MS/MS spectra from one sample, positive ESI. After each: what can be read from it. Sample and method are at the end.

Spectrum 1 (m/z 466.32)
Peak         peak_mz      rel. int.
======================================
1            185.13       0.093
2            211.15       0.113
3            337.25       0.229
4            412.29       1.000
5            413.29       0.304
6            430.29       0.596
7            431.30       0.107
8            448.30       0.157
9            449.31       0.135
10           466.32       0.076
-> Tentatively glycocholic acid, CC(CCC(=O)NCC(=O)O)C1CCC2C3C(O)CC4CC(O)CCC4(C)C3CC(O)C12C (C26H43NO6, [M+H]+). This scan alone may not settle the call. (p = 0.55). Retention 210 s.
Ranked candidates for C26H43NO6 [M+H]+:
  glycocholic acid, CC(CCC(=O)NCC(=O)O)C1CCC2C3C(O)CC4CC(O)CCC4(C)C3CC(O)C12C 55%
  CC(CCC(=O)NCC(=O)O)C1CCC2C3(O)CCC4CC(O)CCC4(C)C3CC(O)C12C 3%
  other 42%

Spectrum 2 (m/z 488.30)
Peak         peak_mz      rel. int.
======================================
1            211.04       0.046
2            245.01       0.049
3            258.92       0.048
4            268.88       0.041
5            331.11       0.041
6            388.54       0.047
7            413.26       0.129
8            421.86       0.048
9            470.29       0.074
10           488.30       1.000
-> Composition C26H43NNaO6+; not identified further. Another ion of the same compound would help confirm this. Retention 210 s.

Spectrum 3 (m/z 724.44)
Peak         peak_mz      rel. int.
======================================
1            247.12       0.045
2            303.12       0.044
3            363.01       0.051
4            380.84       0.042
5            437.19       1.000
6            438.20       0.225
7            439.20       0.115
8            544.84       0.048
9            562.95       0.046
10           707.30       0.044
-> Best ion formula, uncertain: C40H59N4O8+. What was isolated is the M+1 isotope of that ion. (p = 0.72). Retention 242 s.

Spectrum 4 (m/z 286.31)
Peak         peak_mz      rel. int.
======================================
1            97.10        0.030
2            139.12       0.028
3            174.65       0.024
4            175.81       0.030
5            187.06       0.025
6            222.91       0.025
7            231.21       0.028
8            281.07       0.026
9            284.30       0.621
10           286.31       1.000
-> Best ion formula, uncertain: C18H40NO+. This scan alone may not settle the call. Retention 395 s.

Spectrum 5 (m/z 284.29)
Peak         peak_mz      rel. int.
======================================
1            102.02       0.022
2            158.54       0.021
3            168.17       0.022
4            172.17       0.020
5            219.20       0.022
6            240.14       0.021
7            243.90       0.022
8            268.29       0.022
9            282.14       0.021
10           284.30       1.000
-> Best ion formula, uncertain: C18H38NO+. This scan alone may not settle the call. Retention 461 s.

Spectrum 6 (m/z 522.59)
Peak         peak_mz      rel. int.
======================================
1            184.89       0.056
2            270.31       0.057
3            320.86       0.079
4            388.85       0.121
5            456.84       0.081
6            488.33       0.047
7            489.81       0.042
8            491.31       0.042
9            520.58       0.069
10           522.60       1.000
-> Best ion formula, uncertain: C36H76N+. This scan alone may not settle the call. Retention 479 s.

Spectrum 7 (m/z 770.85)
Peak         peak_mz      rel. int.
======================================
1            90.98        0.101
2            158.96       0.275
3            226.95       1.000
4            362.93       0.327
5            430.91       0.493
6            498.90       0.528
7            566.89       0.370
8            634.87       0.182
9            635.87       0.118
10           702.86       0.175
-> Reads as salt cluster ion (C11H7O18F6Na10+). This scan alone may not settle the call. (p = 0.84). Retention 486 s.

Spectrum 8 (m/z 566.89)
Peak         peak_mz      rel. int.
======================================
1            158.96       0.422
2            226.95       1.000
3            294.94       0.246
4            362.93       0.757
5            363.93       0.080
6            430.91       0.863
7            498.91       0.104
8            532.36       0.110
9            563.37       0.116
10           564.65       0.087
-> Reads as inorganic or metal-containing ion. This scan alone may not settle the call. (p = 0.55). Retention 496 s.

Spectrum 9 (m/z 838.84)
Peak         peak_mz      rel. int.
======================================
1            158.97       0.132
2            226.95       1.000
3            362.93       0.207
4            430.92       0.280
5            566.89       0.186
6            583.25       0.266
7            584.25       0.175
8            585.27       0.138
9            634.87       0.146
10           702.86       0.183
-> Reads as salt cluster ion (C12H8O20F6Na11+). This scan alone may not settle the call. (p = 0.67). Retention 500 s.

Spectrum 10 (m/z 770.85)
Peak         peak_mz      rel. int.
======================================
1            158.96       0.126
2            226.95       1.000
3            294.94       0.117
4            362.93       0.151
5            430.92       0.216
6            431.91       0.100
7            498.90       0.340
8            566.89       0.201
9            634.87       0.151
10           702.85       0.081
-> Reads as salt cluster ion (C11H7O18F6Na10+). This scan alone may not settle the call. (p = 0.87). Retention 518 s.

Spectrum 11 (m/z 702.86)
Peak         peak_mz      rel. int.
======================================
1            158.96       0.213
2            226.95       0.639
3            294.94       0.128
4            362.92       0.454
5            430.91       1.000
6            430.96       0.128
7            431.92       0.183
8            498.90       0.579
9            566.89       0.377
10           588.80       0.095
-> Reads as salt cluster ion (C10H6O16F6Na9+). This scan alone may not settle the call. (p = 0.89). Retention 523 s.

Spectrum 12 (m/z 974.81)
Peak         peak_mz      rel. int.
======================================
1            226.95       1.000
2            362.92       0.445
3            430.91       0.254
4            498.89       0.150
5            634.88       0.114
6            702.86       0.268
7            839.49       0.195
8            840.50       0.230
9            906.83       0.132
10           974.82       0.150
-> Best ion formula, uncertain: C63H108NO6+. This scan alone may not settle the call. Retention 523 s.

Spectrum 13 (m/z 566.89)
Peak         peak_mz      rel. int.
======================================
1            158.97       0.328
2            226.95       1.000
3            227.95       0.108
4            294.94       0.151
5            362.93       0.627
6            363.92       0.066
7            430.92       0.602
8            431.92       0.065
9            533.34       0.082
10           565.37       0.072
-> Reads as inorganic or metal-containing ion. This scan alone may not settle the call. (p = 0.67). Retention 527 s.

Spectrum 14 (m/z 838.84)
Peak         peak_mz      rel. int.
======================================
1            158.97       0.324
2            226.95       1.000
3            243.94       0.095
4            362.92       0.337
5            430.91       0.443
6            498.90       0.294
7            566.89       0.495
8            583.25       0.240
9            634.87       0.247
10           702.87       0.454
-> Reads as salt cluster ion (C12H8O20F6Na11+). This scan alone may not settle the call. (p = 0.67). Retention 532 s.

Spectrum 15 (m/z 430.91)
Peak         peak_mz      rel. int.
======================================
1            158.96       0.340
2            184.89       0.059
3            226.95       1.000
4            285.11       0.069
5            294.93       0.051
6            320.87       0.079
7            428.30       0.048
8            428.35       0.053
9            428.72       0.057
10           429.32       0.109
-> Reads as inorganic or metal-containing ion. This scan alone may not settle the call. (p = 0.63). Retention 546 s.

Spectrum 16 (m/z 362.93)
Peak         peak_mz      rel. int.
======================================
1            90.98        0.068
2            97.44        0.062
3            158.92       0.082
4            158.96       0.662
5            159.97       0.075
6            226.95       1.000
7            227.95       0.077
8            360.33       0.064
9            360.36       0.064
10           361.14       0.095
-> Reads as inorganic or metal-containing ion. This scan alone may not settle the call. (p = 0.65). Retention 546 s.

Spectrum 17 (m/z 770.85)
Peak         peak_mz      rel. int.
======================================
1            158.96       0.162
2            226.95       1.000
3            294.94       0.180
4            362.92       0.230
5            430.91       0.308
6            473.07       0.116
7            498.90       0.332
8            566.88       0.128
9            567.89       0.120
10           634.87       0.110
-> Reads as salt cluster ion (C11H7O18F6Na10+). This scan alone may not settle the call. (p = 0.88). Retention 548 s.

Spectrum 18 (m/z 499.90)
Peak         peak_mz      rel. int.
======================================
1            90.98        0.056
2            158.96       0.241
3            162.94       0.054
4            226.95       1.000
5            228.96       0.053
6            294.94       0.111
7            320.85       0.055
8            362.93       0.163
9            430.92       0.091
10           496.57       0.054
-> Reads as inorganic or metal-containing ion. This scan alone may not settle the call. (p = 0.53). Retention 554 s.

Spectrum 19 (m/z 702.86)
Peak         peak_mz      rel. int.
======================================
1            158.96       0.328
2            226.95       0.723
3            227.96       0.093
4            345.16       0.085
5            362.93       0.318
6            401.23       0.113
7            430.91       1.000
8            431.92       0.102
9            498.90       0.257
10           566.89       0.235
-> Reads as salt cluster ion (C10H6O16F6Na9+). This scan alone may not settle the call. (p = 0.89). Retention 556 s.

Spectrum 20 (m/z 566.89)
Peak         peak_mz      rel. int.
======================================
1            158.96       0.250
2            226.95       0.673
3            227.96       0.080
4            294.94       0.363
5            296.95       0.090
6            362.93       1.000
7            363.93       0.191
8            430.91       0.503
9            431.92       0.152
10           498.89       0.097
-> Reads as inorganic or metal-containing ion. This scan alone may not settle the call. (p = 0.61). Retention 557 s.

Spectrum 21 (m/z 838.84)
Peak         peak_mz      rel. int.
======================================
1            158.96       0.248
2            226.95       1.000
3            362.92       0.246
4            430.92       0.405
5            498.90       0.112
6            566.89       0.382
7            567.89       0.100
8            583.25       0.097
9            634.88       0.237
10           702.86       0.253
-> Reads as salt cluster ion (C12H8O20F6Na11+). This scan alone may not settle the call. (p = 0.68). Retention 564 s.

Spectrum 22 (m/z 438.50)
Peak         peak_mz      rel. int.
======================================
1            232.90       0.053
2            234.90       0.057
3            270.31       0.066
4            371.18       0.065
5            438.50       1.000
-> Best ion formula, uncertain: C30H64N+. This scan alone may not settle the call. Retention 569 s.

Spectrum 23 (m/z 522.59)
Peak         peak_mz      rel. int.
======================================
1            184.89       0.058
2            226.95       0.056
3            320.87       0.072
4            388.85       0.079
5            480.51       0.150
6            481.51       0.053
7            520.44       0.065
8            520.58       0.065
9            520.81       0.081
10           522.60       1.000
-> Best ion formula, uncertain: C36H76N+. This scan alone may not settle the call. Retention 574 s.

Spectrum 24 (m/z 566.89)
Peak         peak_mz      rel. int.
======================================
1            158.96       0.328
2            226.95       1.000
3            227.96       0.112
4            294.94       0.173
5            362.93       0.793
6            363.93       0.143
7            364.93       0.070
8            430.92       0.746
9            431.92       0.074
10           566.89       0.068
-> Reads as inorganic or metal-containing ion. This scan alone may not settle the call. (p = 0.64). Retention 589 s.

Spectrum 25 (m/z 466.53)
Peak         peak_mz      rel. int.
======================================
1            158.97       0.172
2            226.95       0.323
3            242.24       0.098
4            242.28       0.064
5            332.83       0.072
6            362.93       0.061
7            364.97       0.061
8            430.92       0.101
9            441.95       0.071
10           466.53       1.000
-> Best ion formula, uncertain: C32H68N+. This scan alone may not settle the call. Retention 593 s.

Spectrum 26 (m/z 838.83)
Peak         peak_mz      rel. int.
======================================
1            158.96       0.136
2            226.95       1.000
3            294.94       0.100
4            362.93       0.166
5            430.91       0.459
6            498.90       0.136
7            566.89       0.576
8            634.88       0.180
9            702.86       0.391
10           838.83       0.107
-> Reads as salt cluster ion (C12H8O20F6Na11+). This scan alone may not settle the call. (p = 0.67). Retention 596 s.

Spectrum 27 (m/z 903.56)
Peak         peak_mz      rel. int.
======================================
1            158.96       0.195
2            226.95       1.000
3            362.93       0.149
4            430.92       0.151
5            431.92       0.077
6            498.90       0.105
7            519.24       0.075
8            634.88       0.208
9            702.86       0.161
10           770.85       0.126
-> Best ion formula, uncertain: C55H75N4O7+. This scan alone may not settle the call. Retention 597 s.

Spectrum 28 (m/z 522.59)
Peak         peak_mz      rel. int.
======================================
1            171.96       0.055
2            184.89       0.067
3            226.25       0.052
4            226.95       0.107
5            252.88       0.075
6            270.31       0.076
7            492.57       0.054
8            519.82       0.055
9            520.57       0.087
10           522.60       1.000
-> Best ion formula, uncertain: C36H76N+. This scan alone may not settle the call. Retention 606 s.

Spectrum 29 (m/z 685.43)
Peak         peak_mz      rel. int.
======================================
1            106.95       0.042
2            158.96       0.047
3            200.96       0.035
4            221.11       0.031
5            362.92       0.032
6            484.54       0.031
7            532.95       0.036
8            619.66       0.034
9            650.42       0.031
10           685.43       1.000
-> Best ion formula, uncertain: C42H63NaO4P+. Another ion of the same compound would help confirm this. Retention 609 s.

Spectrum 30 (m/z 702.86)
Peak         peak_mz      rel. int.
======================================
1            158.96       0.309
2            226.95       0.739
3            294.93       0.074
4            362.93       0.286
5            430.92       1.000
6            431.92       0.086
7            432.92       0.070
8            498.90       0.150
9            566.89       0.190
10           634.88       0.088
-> Reads as salt cluster ion (C10H6O16F6Na9+). This scan alone may not settle the call. (p = 0.88). Retention 613 s.

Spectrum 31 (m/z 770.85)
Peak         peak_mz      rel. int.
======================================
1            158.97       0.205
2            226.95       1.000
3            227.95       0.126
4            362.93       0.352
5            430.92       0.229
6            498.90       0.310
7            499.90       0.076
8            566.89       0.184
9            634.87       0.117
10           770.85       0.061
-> Reads as salt cluster ion (C11H7O18F6Na10+). This scan alone may not settle the call. (p = 0.85). Retention 613 s.

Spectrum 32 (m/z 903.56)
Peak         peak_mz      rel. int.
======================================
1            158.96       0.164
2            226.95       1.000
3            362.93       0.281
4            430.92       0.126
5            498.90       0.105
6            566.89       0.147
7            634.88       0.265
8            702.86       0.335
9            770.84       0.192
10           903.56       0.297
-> Best ion formula, uncertain: C55H75N4O7+. This scan alone may not settle the call. Retention 619 s.

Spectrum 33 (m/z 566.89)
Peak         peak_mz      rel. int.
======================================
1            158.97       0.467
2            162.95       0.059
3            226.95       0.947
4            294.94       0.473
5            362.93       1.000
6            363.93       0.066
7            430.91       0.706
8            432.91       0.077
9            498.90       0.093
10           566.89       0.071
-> Reads as inorganic or metal-containing ion. This scan alone may not settle the call. (p = 0.63). Retention 623 s.

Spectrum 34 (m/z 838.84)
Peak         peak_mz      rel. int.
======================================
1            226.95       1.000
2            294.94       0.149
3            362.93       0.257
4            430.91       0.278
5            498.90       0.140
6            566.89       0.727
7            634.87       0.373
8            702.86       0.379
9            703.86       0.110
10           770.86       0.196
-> Reads as salt cluster ion (C12H8O20F6Na11+). This scan alone may not settle the call. (p = 0.89). Retention 626 s.

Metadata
Organism or sample type: Cyanobacteria
Mass spectrometer: maXis
Preparation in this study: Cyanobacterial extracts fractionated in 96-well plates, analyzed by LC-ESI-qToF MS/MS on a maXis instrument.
Run details: method: LC-ESI-qToF MS/MS, maXis
Study: Cyanobacteria
